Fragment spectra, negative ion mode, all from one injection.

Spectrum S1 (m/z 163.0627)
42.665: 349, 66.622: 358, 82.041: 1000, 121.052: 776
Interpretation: Likely formula C7H8N4O ([M-H]-, ion C7H7N4O-). Elutes at 0.6 min. CE 77.
Peak formulas, by exact mass: 82.041: C3H4N3-; 121.052: C5H5N4-

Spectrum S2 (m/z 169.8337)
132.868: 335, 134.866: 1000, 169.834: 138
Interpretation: Likely inorganic or metal-containing ion. A better scan would help confirm this. Elutes at 0.7 min. CE 77.

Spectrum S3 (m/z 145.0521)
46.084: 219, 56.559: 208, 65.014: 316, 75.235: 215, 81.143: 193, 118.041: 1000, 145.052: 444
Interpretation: Likely formula C7H6N4 ([M-H]-, ion C7H5N4-). Elutes at 0.7 min. CE 77.
Peak formulas, by exact mass: 65.014: C3HN2-; 118.041: C6H4N3-; 145.052: C7H5N4- precursor

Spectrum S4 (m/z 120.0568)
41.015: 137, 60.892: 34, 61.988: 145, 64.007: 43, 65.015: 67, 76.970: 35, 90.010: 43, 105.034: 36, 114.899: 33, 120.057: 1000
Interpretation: The ion is C6H6N3-. Elutes at 0.7 min. CE 77.
Peak formulas, by exact mass: 64.007: C3N2-•; 65.015: C3HN2-; 90.010: C4N3-; 105.034: C5H3N3-•; 120.057: C6H6N3- precursor

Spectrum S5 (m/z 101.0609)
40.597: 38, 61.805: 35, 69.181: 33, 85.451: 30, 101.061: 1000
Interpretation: The ion is C5H9O2-. A better scan would help confirm this. Elutes at 0.7 min. CE 77.

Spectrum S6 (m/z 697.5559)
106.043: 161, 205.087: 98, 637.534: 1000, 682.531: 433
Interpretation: Tentatively 2-octaprenylphenol, CC(C)=CCCC(C)=CCCC(C)=CCCC(C)=CCCC(C)=CCCC(C)=CCCC(C)=CCCC(C)=CCc1ccccc1O (C46H70O, [M+CH3COO]-). Likely class: Prenol lipids. Another ion of the same compound would help confirm this. Elutes at 0.7 min. CE 77.
Peak formulas, by exact mass: 106.043: C7H6O-•; 205.087: C12H13O3-; 637.534: C46H69O-

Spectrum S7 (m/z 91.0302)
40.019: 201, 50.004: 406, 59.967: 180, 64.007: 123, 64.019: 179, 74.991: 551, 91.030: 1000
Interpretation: Mass differences fit HCN to 64.019. Formula: undetermined. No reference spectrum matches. Elutes at 0.7 min. CE 77.

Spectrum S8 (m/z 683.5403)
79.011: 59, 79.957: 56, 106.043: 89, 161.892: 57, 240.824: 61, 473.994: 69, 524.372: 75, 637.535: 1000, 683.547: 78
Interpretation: Likely inorganic or metal-containing ion. Elutes at 0.7 min. CE 77.

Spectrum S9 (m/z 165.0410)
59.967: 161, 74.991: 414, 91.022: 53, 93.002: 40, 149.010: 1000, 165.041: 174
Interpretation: Ranked ion formulas (unconfirmed): C6H13OS2- (89% of fragment height). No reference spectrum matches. Elutes at 0.7 min. CE 77.

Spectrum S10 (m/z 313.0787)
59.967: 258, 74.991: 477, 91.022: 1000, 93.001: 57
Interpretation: Ranked ion formulas (unconfirmed): C11H21O6S2- (76% of fragment height); C14H18ClN2O2S- (76% of fragment height). The first would be C11H22O6S2 as [M-H]-. Assuming C11H21O6S2-: fragment formulas: 93.001 C2H5O2S-, 91.022 C3H7OS-, 74.991 C2H3OS-. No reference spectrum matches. Elutes at 0.7 min. CE 77.

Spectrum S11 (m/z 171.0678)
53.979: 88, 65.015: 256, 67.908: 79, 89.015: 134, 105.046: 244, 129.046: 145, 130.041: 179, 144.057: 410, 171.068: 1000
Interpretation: Likely formula C9H8N4 ([M-H]-, ion C9H7N4-). A better scan would help confirm this. Elutes at 0.7 min. CE 77.
Peak formulas, by exact mass: 65.015: C3HN2-; 105.046: C6H5N2-; 129.046: C8H5N2-; 130.041: C7H4N3-; 144.057: C8H6N3-; 171.068: C9H7N4- precursor
Possible structures for C9H8N4 [M-H]- (probability): pentane-1,1,5,5-tetracarbonitrile, N#CC(C#N)CCCC(C#N)C#N, p=0.08; C=C1CC(C)=NC(C#N)=C(C#N)N1, p=0.03; none of these, p=0.89

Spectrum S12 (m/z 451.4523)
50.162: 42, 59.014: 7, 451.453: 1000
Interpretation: The ion is C30H59O2-. A better scan would help confirm this. Elutes at 0.7 min. CE 77.

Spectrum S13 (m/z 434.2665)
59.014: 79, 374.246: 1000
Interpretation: Likely formula C21H33N3O3 ([M+CH3COO]-, ion C23H36N3O5-). Likely class: Benzene and substituted derivatives. Elutes at 0.7 min. CE 77.
Peak formulas, by exact mass: 59.014: C2H3O2-; 374.246: C21H32N3O3-
Possible structures for C21H33N3O3 [M+CH3COO]- (probability): CC(C)(C)C(=O)Nc1cc(NC(=O)C(C)(C)C)cc(NC(=O)C(C)(C)C)c1, p=0.49; N-[3,5-bis(3-methylbutanoylamino)phenyl]-3-methylbutanamide, CC(C)CC(=O)Nc1cc(NC(=O)CC(C)C)cc(NC(=O)CC(C)C)c1, p=0.04; none of these, p=0.47

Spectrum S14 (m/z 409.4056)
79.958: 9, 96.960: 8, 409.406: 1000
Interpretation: Tentative composition C27H53O2-. Elutes at 0.7 min. CE 77.

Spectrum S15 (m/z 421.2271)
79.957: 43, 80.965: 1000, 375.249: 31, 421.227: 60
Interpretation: Tentatively Docusate, CCCCC(CC)COC(=O)CC(C(=O)OCC(CC)CCCC)S(=O)(=O)O (C20H38O7S, [M-H]-). Likely class: Fatty Acyls. Elutes at 0.7 min. CE 77.
Peak formulas, by exact mass: 80.965: HO3S-; 421.227: C20H37O7S- precursor
Possible structures for C20H38O7S [M-H]- (probability): Docusate, CCCCC(CC)COC(=O)CC(C(=O)OCC(CC)CCCC)S(=O)(=O)O, p=0.52; 1,4-dioctoxy-1,4-dioxobutane-2-sulfonic acid, CCCCCCCCOC(=O)CC(C(=O)OCCCCCCCC)S(=O)(=O)O, p=0.10; CC(COC(=O)CC(C(=O)OCC(C)CC(C)(C)C)S(=O)(=O)O)CC(C)(C)C, p=0.06; CCCC(C)C(CC)OC(=O)CC(C(=O)OC(CC)C(C)CCC)S(=O)(=O)O, p=0.05; none of these, p=0.27

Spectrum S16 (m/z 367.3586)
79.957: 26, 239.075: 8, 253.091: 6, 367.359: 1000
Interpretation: Tentative composition C24H47O2-. Elutes at 0.7 min. CE 77.

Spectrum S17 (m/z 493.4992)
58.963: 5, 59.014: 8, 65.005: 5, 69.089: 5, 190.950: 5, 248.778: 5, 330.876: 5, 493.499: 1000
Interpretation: Tentative composition C33H65O2-. Elutes at 0.7 min. CE 77.

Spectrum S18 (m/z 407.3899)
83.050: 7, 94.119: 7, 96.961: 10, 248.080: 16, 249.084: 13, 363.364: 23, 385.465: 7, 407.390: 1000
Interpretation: Tentative composition C27H51O2-. Elutes at 0.7 min. CE 77.

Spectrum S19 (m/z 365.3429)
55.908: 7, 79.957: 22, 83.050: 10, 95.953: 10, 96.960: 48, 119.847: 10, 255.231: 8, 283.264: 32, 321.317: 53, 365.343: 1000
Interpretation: Likely formula C24H46O2 ([M-H]-, ion C24H45O2-). Elutes at 0.7 min. CE 77.

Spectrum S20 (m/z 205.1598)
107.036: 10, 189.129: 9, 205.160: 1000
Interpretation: Likely formula C14H22O ([M-H]-, ion C14H21O-). Elutes at 0.7 min. CE 77.

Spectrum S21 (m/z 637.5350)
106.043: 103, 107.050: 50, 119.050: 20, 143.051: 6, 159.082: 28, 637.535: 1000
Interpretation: [M-H]- of C46H70O, probably 2-octaprenylphenol, CC(C)=CCCC(C)=CCCC(C)=CCCC(C)=CCCC(C)=CCCC(C)=CCCC(C)=CCCC(C)=CCc1ccccc1O. Likely class: Prenol lipids. Elutes at 0.7 min. CE 77.
Peak formulas, by exact mass: 106.043: C7H6O-•; 107.050: C7H7O- (piece *Cc1ccccc1O); 119.050: C8H7O-; 143.051: C10H7O-; 159.082: C11H11O- (piece *CC(C)=CCc1ccccc1O); 637.535: C46H69O- precursor
Possible structures for C46H70O [M-H]- (probability): 2-octaprenylphenol, CC(C)=CCCC(C)=CCCC(C)=CCCC(C)=CCCC(C)=CCCC(C)=CCCC(C)=CCCC(C)=CCc1ccccc1O, p=0.72; none of these, p=0.28

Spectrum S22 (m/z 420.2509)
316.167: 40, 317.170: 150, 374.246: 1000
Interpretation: Tentative composition C22H34N3O5-. Likely class: Benzene and substituted derivatives. Another ion of the same compound would help confirm this. Elutes at 0.7 min. CE 77.
Peak formulas, by exact mass: 316.167: C17H22N3O3-; 374.246: C21H32N3O3-

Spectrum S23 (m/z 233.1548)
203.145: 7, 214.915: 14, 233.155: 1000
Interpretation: Likely formula C15H22O2 ([M-H]-, ion C15H21O2-). Elutes at 0.7 min. CE 77.

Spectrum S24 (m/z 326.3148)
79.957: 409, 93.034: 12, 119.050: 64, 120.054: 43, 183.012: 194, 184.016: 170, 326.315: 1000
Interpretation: Tentative composition C21H41O2-. What was isolated is the M+1 isotope of that ion. Elutes at 0.7 min. CE 77.

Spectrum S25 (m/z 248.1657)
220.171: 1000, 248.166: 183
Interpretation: Tentative composition C15H22NO2-. A better scan would help confirm this. Elutes at 0.7 min. CE 77.
Peak formulas, by exact mass: 220.171: C14H22NO-; 248.166: C15H22NO2- precursor

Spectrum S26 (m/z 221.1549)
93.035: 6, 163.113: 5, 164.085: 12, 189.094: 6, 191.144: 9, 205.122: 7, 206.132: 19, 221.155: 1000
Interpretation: Tentatively 2,5-Di-tert-butylhydroquinone, CC(C)(C)c1cc(O)c(C(C)(C)C)cc1O (C14H22O2, [M-H]-). Likely class: Benzene and substituted derivatives. Elutes at 0.7 min. CE 77.
Peak formulas, by exact mass: 93.035: C6H5O-; 163.113: C11H15O-; 164.085: C10H12O2-•; 191.144: C13H19O-; 206.132: C13H18O2-•; 221.155: C14H21O2- precursor
Possible structures for C14H22O2 [M-H]- (probability): 2,5-Di-tert-butylhydroquinone, CC(C)(C)c1cc(O)c(C(C)(C)C)cc1O, p=0.52; 2,6-Di-tert-butylhydroquinone, CC(C)(C)c1cc(O)cc(C(C)(C)C)c1O, p=0.21; 3,5-ditert-butylbenzene-1,2-diol, CC(C)(C)c1cc(O)c(O)c(C(C)(C)C)c1, p=0.05; none of these, p=0.22

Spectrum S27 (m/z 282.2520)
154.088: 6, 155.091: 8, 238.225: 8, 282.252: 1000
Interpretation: Tentative composition C18H33O2-. What was isolated is the M+1 isotope of that ion. Elutes at 0.7 min. CE 77.

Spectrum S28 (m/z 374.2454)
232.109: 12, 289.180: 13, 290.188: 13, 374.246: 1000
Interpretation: Likely formula C21H33N3O3 ([M-H]-, ion C21H32N3O3-). Likely class: Benzene and substituted derivatives. Elutes at 0.7 min. CE 77.
Peak formulas, by exact mass: 232.109: C12H14N3O2-; 289.180: C16H23N3O2-•; 290.188: C16H24N3O2-; 374.246: C21H32N3O3- precursor
Possible structures for C21H33N3O3 [M-H]- (probability): CC(C)(C)C(=O)Nc1cc(NC(=O)C(C)(C)C)cc(NC(=O)C(C)(C)C)c1, p=0.46; CC(C)(C)C(=O)Nc1ccc(NC(=O)C(C)(C)C)c(NC(=O)C(C)(C)C)c1, p=0.07; N-[3,5-bis(2-methylbutanoylamino)phenyl]-2-methylbutanamide, CCC(C)C(=O)Nc1cc(NC(=O)C(C)CC)cc(NC(=O)C(C)CC)c1, p=0.05; none of these, p=0.42

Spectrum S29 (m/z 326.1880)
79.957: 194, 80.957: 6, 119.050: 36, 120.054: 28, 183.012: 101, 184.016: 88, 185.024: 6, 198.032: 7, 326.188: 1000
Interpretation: Likely formula C18H30O3S ([M-H]-, ion C18H29O3S-). Likely class: Benzene and substituted derivatives. What was isolated is the M+1 isotope of that ion. Elutes at 0.7 min. CE 77.

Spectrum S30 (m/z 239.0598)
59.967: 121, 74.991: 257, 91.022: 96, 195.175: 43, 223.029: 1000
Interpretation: Ranked ion formulas (unconfirmed): C8H15O6S- (82% of fragment height). The first would be C8H16O6S as [M-H]-. Assuming C8H15O6S-: fragment formulas: 223.029 C7H11O6S-, 91.022 C3H7OS-, 74.991 C2H3OS-. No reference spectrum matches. Elutes at 0.7 min. CE 77.

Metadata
Source: Escherichia coli
Acquired on: Thermo Orbitrap Exploris 240
Preparation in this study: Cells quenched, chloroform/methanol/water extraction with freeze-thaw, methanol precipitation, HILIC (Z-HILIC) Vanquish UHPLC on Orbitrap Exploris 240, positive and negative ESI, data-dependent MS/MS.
Material: bacterial cell pellet
Time: 0 h
Dose: 4x MIC
Strain: clinical isolate
Project: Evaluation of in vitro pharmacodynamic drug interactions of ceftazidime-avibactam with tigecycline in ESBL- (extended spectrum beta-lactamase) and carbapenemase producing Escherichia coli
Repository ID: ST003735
